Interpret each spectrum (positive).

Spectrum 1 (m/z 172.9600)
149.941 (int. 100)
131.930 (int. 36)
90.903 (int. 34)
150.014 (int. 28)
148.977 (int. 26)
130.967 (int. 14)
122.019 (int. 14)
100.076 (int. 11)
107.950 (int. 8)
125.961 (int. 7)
Reads as inorganic or metal-containing ion. Retention time: 1.0 min.

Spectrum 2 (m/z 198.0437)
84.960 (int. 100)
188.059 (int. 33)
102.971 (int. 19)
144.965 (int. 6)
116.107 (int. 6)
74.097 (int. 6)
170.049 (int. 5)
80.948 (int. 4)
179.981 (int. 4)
Reads as calcium adduct ion (CaC7H12NO3+). Retention time: 0.9 min.

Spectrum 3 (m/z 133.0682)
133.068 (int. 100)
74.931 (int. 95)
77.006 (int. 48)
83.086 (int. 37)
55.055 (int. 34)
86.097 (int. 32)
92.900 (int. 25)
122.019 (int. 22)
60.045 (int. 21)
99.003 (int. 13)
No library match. No confident formula. Mass differences fit C4H8 to 77.006. Low-mass fragments fit 83.086 C6H11+, 55.055 C4H7+. Retention time: 1.0 min.

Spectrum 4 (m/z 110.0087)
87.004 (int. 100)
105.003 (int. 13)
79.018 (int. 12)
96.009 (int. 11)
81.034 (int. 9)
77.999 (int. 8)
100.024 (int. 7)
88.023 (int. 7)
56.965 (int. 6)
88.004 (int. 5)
Reads as magnesium adduct ion (MgC3H4NO2+). Retention time: 1.0 min.

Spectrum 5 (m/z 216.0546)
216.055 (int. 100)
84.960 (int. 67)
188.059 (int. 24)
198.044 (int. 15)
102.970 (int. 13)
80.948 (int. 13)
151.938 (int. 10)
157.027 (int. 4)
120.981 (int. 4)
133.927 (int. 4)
Reads as calcium adduct ion (CaC7H14NO4+). Retention time: 1.0 min.

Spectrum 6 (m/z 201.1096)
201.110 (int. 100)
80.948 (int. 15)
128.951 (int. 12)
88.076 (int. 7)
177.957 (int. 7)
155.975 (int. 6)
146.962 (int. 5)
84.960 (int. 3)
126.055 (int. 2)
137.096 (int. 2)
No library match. No confident formula. Retention time: 0.9 min.

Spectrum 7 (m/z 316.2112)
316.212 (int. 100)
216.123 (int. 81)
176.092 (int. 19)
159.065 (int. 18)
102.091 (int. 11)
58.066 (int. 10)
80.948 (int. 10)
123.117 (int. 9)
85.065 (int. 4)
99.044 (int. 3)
[M+H]+ of C16H29NO5; best candidate, uncertain: COC(=O)CCC(=O)OCCN1C(C)(C)CC(O)CC1(C)C. Retention time: 1.0 min.
Chance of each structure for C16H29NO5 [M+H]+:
  0.64 COC(=O)CCC(=O)OCCN1C(C)(C)CC(O)CC1(C)C
  0.06 C=C(CC(=O)OC)OOCCN1C(C)(C)CC(O)CC1(C)C
  0.03 COC(=O)CCC(=O)OCCN1C(C)(C)CCC(O)C1(C)C
  0.27 none of these
Peak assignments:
  316.212 = C16H30NO5+ precursor
  216.123 = C10H18NO4+ (loss of C6H12O)
  176.092 = C7H14NO4+ (loss of C9H16O)
  159.065 = C7H11O4+ (loss of C9H19NO)
  123.117 = C9H15+ (loss of C7H15NO5)
  102.091 = C5H12NO+
  99.044 = C5H7O2+
  85.065 = C5H9O+
  58.066 = C3H8N+

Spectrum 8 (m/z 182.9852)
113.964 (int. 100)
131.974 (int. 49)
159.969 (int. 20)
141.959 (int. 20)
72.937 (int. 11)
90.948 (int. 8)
Reads as inorganic or metal-containing ion. Retention time: 1.0 min.

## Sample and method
Source given for the study: environmental samples
MS platform: Q Exactive
Preparation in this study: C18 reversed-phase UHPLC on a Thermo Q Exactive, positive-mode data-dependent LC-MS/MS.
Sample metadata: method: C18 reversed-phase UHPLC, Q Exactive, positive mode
Title: EMP 500 Metabolomics
Keywords: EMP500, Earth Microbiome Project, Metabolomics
